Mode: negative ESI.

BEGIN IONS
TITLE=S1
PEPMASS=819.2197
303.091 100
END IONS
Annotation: Tentative composition C34H43O23-. A better scan would help confirm this. RT 3.8 min. Energy setting: 30.

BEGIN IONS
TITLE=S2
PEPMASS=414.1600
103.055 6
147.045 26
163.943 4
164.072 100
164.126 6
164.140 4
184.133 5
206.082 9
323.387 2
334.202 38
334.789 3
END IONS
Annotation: Neutral losses: SO3 to 334.202. Fragments with one fitting formula: 103.055 C8H7-. No formula scored well. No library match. The spectrum may be mixed. RT 4.5 min. Energy setting: 30.

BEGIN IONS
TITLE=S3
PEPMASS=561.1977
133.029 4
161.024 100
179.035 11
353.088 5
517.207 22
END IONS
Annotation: Tentative composition C28H33O12-. The spectrum may be mixed. RT 4.6 min. Energy setting: 30.
Peak assignments: 133.029 C8H5O2-; 161.024 C9H5O3-; 179.035 C9H7O4-; 353.088 C16H17O9-; 517.207 C27H33O10- loss of CO2

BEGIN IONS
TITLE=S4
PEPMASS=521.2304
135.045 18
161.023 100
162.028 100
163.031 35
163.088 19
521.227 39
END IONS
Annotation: Tentative composition C27H35O10-. The selected precursor is its M+2 isotope peak. RT 4.7 min. Energy setting: 30.

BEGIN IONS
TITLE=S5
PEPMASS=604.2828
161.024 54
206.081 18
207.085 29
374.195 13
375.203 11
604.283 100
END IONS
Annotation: Formula candidates: C28H46NO11S- (score 0.13, explains 100%). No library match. RT 4.8 min. Energy setting: 30.

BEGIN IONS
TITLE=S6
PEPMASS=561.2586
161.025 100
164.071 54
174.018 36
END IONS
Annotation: Tentative composition C30H36F3N2O5-. RT 5.1 min. Energy setting: 30.
Candidates for C29H35F3N2O3 [M+HCOO]-, with the chance of each: Siponimod, CCc1cc(C(C)=NOCc2ccc(C3CCCCC3)c(C(F)(F)F)c2)ccc1CN1CC(C(=O)O)C1, p=30%; other, p=70%
Peak assignments: 164.071 C9H10NO2-; 174.018 C7H3F3NO-

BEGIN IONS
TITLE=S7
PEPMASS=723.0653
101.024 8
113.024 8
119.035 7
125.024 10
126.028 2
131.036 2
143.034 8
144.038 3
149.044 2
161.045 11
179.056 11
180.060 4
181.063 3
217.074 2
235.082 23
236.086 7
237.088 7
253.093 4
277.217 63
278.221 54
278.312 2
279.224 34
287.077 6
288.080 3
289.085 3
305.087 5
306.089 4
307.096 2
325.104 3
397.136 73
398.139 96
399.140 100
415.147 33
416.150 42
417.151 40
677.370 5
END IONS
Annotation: Fragments with one fitting formula: 125.024 C6H5O3-, 113.024 C5H5O3-, 101.024 C4H5O3-. No formula scored well. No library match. The spectrum may be mixed. RT 6.3 min. Energy setting: 30.

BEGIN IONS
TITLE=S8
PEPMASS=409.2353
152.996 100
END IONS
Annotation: A weak lead: LPA 16:0, C19H39O7P, [M-H]-. A better scan would help confirm this. RT 7.6 min. Energy setting: 30.
Peak assignments: 152.996 C3H6O5P-

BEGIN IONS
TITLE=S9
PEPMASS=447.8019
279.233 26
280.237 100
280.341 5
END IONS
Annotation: Likely multiply charged ion. This ion alone may not settle the call. The spectrum may be mixed. RT 7.9 min. Energy setting: 30.

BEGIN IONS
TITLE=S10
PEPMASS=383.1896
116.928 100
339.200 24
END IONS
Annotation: Likely iron adduct ion: FeC16H38NO3Cl-. RT 8.6 min. Energy setting: 30.

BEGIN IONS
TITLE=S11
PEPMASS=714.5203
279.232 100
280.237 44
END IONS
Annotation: [M-H]- of PA 37:2, C40H75O8P. The selected precursor is its M+1 isotope peak. RT 9.2 min. Energy setting: 30.

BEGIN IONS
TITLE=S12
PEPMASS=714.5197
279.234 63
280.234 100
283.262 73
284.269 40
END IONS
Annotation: Composition C40H74O8P-; not identified further. The selected precursor is its M+1 isotope peak. RT 9.8 min. Energy setting: 30.

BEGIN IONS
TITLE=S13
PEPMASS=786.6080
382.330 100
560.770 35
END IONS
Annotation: Tentative composition C44H84NO10-. A better scan would help confirm this. RT 10.1 min. Energy setting: 30.

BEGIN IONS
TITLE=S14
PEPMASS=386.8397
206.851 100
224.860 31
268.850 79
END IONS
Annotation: Likely inorganic or metal-containing ion. RT 12.0 min. Energy setting: 30.

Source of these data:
Organism or sample type: Ipomoea batatas
Instrument: Shimadzu LCMS-9030
Sample: method: reversed-phase C18, negative mode, Shimadzu LCMS-9030 qTOF; extract: 80% methanol; strain: Blesbok; material: leaves; sample source: leaves Biological Replication; chromatography: Reversed phase; Shim pack Velox C18 (100 x 2.1 mm, 2.7 um)
Data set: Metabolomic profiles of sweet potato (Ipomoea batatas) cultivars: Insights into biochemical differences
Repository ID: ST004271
